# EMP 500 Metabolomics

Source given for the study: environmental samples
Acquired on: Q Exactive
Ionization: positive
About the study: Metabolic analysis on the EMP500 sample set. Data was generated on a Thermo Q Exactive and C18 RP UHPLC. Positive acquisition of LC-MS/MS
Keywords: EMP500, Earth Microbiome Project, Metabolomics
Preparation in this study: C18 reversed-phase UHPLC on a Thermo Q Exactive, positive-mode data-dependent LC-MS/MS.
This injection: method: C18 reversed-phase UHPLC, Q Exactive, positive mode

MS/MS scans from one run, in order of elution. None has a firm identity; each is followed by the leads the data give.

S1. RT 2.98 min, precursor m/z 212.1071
76.9834 <1%>
81.0697 <1%> "C6H9+ (loss of C8H5NO)"
84.9597 <1%>
88.9527 <2%>
106.9633 <1%>
147.9891 <1%>
154.0255 <1%>
163.1488 <1%>
167.0854 <3%> "C13H11+ (loss of CH3NO)"
195.0803 <11%> "C14H11O+ (loss of NH3)"
212.1072 <100%> "C14H14NO+ (precursor)"
Ion formula probably C14H14NO+. Estimated probability 0.80.

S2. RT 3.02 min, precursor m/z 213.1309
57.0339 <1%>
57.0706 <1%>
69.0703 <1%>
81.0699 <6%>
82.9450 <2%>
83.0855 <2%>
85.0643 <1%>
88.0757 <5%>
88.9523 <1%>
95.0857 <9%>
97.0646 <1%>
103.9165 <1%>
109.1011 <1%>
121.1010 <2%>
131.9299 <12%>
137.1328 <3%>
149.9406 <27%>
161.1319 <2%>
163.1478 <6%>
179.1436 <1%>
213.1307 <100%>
Ion formula C12H21OS+; adduct and structure open. A better scan would help confirm this.

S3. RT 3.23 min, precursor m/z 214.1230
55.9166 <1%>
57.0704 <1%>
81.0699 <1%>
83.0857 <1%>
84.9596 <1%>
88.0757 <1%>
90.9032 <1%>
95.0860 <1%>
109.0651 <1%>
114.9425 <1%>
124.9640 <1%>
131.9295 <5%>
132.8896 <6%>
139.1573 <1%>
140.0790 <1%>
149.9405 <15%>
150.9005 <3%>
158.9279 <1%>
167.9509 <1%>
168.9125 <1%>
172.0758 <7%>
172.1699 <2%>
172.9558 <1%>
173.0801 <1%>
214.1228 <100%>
Ion formula C14H16NO+; adduct and structure open. A better scan would help confirm this.

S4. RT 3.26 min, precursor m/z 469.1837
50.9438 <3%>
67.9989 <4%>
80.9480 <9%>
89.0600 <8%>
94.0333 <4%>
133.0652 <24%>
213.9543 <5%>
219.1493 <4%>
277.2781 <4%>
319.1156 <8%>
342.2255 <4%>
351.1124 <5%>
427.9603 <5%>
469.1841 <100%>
Ion formula probably C24H30NaO8+.

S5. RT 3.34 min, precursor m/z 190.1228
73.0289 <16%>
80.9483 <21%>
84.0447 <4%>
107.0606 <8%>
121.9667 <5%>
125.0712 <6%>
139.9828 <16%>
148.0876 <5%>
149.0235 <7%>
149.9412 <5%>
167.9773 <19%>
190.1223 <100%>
Ion formula probably C12H16NO+.

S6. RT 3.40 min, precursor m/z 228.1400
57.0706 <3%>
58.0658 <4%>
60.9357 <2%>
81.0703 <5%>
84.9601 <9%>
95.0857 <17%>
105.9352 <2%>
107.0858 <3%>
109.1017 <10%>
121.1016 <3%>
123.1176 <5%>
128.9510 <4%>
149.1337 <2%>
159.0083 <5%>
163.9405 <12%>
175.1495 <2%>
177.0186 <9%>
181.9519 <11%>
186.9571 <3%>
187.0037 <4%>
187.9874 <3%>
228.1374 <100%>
Ion formula probably C15H18NO+. The call may need more than this one scan.

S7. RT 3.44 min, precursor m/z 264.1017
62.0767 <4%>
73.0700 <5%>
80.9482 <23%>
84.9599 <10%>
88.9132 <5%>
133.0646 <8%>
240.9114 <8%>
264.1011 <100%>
Ion formula probably C17H14NO2+. A better scan would help confirm this.

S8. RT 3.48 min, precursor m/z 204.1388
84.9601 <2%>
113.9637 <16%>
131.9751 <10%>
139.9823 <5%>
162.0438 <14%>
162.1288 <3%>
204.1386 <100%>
Neutral losses: C2H2O to 162.1288. Small ions: 162.1288 C11H16N+. Formula: undetermined. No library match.
